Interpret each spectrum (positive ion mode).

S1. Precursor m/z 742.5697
s (above 33% of base peak) at m/z 683.4991 [C37H73NaO7P+ loss of C3H9N]	537.5244 [C35H69O3+].
m (8-33%) at m/z 742.5728 [C40H82NNaO7P+ (precursor)]	146.9820 [C2H5NaO4P+]	559.5067.
w (below 8%) at m/z 184.0735.
Assignment: C40H82NNaO7P+; most likely C40H82NO7P as [M+Na]+. No structure assigned. Likely class: Glycerophospholipids. Retention 57.3 min.

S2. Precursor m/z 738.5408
s (above 33% of base peak) at m/z 378.2807 [C26H36NO+].
m (8-33%) at m/z 361.2918	720.5576.
w (below 8%) at m/z 390.2959	597.5547.
Assignment: Best ion formula, uncertain: C42H77NO7P+. This scan alone may not settle the call. Retention 56.4 min.

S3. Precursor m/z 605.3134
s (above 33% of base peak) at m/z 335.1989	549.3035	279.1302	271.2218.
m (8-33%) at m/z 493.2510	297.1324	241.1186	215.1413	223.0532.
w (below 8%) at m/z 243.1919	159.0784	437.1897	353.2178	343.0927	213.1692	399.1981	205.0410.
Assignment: The ion is C33H51O6P2+. This scan alone may not settle the call. Retention 58.0 min.

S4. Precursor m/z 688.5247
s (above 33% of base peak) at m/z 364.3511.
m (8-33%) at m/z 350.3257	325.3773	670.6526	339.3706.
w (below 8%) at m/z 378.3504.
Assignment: The ion is C38H75NO7P+. This scan alone may not settle the call. Some main peaks are unassigned, so the spectrum may be mixed. Retention 56.4 min.

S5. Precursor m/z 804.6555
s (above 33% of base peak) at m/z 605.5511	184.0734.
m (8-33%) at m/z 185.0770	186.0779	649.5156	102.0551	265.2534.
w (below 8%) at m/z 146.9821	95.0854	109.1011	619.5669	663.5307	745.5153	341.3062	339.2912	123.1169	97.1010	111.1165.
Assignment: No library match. Formula: undetermined. Small ions: 109.1011 C8H13+, 102.0551 C4H8NO2+, 95.0854 C7H11+. Retention 57.6 min.

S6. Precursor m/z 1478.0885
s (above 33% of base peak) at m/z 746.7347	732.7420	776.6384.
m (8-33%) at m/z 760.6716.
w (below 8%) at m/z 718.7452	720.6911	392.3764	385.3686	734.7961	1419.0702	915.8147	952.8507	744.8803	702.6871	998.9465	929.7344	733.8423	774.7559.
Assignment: Best ion formula, uncertain: C82H156N2NaO14P2+. Another ion of the same compound would help confirm this. Some main peaks are unassigned, so the spectrum may be mixed. Retention 57.7 min.

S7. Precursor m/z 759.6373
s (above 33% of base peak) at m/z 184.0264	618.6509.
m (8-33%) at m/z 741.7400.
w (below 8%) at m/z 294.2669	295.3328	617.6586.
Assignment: Best ion formula, uncertain: C43H88N2O6P+. This scan alone may not settle the call. Retention 58.0 min.

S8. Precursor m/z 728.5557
s (above 33% of base peak) at m/z 390.3022 [C24H40NO3+].
m (8-33%) at m/z 339.2858	710.6143.
w (below 8%) at m/z 587.6061.
Assignment: Likely the lipid PE O-36:3 (C41H78NO7P, [M+H]+). Retention 57.9 min.

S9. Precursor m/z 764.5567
s (above 33% of base peak) at m/z 387.2899 [C25H39O3+]	280.3002 [C19H38N+]	184.0735 [C5H15NO4P+]	91.0540 [C7H7+]	93.0697 [C7H9+].
m (8-33%) at m/z 95.0854 [C7H11+]	119.0856 [C9H11+]	378.2774 [C19H41NO4P+]	105.0699 [C8H9+]	133.1014 [C10H13+]	131.0857 [C10H11+]	107.0855 [C8H11+]	121.1013 [C9H13+]	145.1014 [C11H13+]	109.1011 [C8H13+]	306.3161 [C21H40N+]	147.1171 [C11H15+]	117.0700 [C9H9+].
Assignment: Best ion formula, uncertain: C44H79NO7P+. Likely class: Glycerophospholipids. Retention 57.2 min.

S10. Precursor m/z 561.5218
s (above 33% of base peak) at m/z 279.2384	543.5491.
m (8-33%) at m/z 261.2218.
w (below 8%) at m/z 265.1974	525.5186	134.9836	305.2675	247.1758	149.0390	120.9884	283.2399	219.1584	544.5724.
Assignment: Best ion formula, uncertain: C37H69O3+. This scan alone may not settle the call. Some main peaks are unassigned, so the spectrum may be mixed. Retention 57.8 min.

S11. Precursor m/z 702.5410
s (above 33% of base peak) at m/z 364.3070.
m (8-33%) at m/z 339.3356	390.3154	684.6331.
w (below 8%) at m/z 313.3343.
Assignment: Best ion formula, uncertain: C39H77NO7P+. Retention 57.6 min.

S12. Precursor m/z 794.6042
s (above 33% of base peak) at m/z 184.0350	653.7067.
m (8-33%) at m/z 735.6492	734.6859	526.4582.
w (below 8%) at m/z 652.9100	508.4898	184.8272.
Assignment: Best ion formula, uncertain: C46H85NO7P+. This scan alone may not settle the call. Retention 57.8 min.

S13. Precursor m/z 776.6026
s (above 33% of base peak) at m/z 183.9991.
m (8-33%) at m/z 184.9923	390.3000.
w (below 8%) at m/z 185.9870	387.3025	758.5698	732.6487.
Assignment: Best ion formula, uncertain: C46H82NO8+. This scan alone may not settle the call. Retention 57.1 min.

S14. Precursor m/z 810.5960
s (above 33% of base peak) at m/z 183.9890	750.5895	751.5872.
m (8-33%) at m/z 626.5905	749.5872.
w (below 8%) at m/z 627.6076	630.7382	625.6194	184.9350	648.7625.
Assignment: Best ion formula, uncertain: C46H85NO8P+. Retention 57.3 min.

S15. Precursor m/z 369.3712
s (above 33% of base peak) at m/z 369.3727 [C24H49O2+ (precursor)]	103.0753 [C5H11O2+].
m (8-33%) at m/z 97.1011 [C7H13+]	135.1170 [C10H15+]	95.0854 [C7H11+]	117.0911 [C6H13O2+]	139.1119 [C9H15O+]	149.1327 [C11H17+]	121.1013 [C9H13+]	125.0962 [C8H13O+]	153.1277 [C10H17O+]	109.1011 [C8H13+]	163.1483 [C12H19+]	215.2009 [C13H27O2+ loss of C11H22]	201.1852 [C12H25O2+ loss of C12H24]	229.2166 [C14H29O2+ loss of C10H20]	257.2476 [C16H33O2+ loss of C8H16]	243.2321 [C15H31O2+ loss of C9H18].
Assignment: Best ion formula, uncertain: C24H49O2+. Likely class: Fatty Acyls. Retention 58.1 min.

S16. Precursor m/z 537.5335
s (above 33% of base peak) at m/z 282.2795 [C18H36NO+]	299.3062 [C18H39N2O+].
m (8-33%) at m/z 281.2961 [C18H37N2+]	283.2826.
w (below 8%) at m/z 300.3093	537.5366 [C34H69N2O2+ (precursor)].
Assignment: Tentatively N-[2-(hexadecanoylamino)ethyl]hexadecanamide, CCCCCCCCCCCCCCCC(=O)NCCNC(=O)CCCCCCCCCCCCCCC or a related isomer (C34H68N2O2, [M+H]+). Likely class: Fatty Acyls. Retention 57.4 min.
Structure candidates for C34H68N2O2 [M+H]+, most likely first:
  68% N-[2-(hexadecanoylamino)ethyl]hexadecanamide, CCCCCCCCCCCCCCCC(=O)NCCNC(=O)CCCCCCCCCCCCCCC
  32% not listed

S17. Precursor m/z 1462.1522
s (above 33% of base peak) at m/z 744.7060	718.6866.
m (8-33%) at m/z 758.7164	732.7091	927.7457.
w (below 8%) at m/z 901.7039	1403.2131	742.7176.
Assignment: The ion is C80H164N2NaO14P2+. Another ion of the same compound would help confirm this. Some main peaks are unassigned, so the spectrum may be mixed. Retention 57.2 min.

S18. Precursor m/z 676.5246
s (above 33% of base peak) at m/z 364.3014 [C26H38N+].
m (8-33%) at m/z 313.3037	658.5922.
w (below 8%) at m/z 392.3409.
Assignment: Likely the lipid PE O-32:1 (C37H74NO7P, [M+H]+). This scan alone may not settle the call. Retention 57.5 min.

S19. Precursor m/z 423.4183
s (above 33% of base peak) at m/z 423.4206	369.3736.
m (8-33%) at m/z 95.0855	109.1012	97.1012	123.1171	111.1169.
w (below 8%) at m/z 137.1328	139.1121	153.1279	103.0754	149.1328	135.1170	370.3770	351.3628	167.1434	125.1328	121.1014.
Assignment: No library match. Formula candidates: C28H55O2+, score 0.89. Top candidate: [M+H]+ of C28H54O2. Under C28H55O2+: main product ions: 369.3736 C24H49O2+, 351.3628 C24H47O+, 167.1434 C11H19O+, 153.1279 C10H17O+, 149.1328 C11H17+, 139.1121 C9H15O+, 137.1328 C10H17+, 135.1170 C10H15+, 125.1328 C9H17+, 123.1171 C9H15+, 121.1014 C9H13+, 111.1169 C8H15+, 109.1012 C8H13+, 103.0754 C5H11O2+, 97.1012 C7H13+, 95.0855 C7H11+. Retention 58.1 min.

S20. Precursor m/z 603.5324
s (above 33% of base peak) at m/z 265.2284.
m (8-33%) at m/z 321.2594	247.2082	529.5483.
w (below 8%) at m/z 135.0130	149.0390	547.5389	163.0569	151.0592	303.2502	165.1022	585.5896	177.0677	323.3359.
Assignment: The ion is C39H71O4+. This scan alone may not settle the call. Retention 56.4 min.

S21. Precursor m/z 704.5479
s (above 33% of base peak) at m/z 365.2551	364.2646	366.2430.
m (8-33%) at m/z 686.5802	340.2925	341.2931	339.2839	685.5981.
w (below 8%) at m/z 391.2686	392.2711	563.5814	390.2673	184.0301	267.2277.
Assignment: Best ion formula, uncertain: C39H77NO7P+. The selected precursor is its M+2 isotope peak. Retention 57.7 min.

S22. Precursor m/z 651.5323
s (above 33% of base peak) at m/z 341.2837 [C24H37O+].
m (8-33%) at m/z 367.2628 [C25H35O2+]	171.0281	185.0397	201.0592	183.0402	267.2055	168.9995	173.0267	159.0202	239.1110.
w (below 8%) at m/z 154.9723	197.0265	142.9659	144.9933	199.0465	157.0134	211.0626.
Assignment: C43H71O4+; most likely C43H72O5 as [M+H-H2O]+. No structure assigned. Likely class: Glycerolipids. This scan alone may not settle the call. Retention 56.3 min.

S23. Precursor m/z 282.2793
s (above 33% of base peak) at m/z 282.2794 [C18H36NO+ (precursor)]	247.2424 [C18H31+ loss of H2O + NH3].
m (8-33%) at m/z 265.2530 [C18H33O+ loss of NH3]	97.1011 [C7H13+ loss of C11H23NO]	135.1170 [C10H15+ loss of C8H21NO]	114.0914 [C6H12NO+ loss of C12H24]	149.1327 [C11H17+ loss of C7H19NO]	111.1168 [C8H15+ loss of C10H21NO]	128.1071 [C7H14NO+ loss of C11H22]	95.0854 [C7H11+ loss of C11H25NO].
w (below 8%) at m/z 109.1012 [C8H13+ loss of C10H23NO]	163.1484	121.1013 [C9H13+ loss of C9H23NO]	142.1229 [C8H16NO+ loss of C10H20]	100.0756 [C5H10NO+ loss of C13H26]	156.1385 [C9H18NO+ loss of C9H18]	177.1640	139.1120 [C9H15O+ loss of C9H21N].
Assignment: A weak lead: FA 18:1 amide, C18H35NO, [M+H]+. Retention 56.8 min.

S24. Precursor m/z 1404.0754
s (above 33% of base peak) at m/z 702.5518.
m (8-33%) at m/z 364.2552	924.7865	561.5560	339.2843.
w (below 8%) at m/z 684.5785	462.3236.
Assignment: The ion is C78H153N2O14P2+. Another ion of the same compound would help confirm this. Some main peaks are unassigned, so the spectrum may be mixed. Retention 57.7 min.

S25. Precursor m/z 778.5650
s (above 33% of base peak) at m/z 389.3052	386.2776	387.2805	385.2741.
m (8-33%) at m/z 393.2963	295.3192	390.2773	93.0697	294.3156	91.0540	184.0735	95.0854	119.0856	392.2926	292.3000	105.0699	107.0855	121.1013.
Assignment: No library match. Formula: undetermined. Small ions: 121.1013 C9H13+, 119.0856 C9H11+, 107.0855 C8H11+, 105.0699 C8H9+, 95.0854 C7H11+, 93.0697 C7H9+, 91.0540 C7H7+. Possible markers: 91.0540 (benzyl or tropylium). Retention 57.7 min.

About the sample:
Source: Homo sapiens
Instrument: LTQ Orbitrap Velos
Preparation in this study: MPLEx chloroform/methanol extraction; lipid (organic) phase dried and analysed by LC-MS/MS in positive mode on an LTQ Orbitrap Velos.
Treatment: mock infection
Method: lipidomics, positive mode
Time: 12 hours
Material: Calu-3 2B4 cells
Dataset: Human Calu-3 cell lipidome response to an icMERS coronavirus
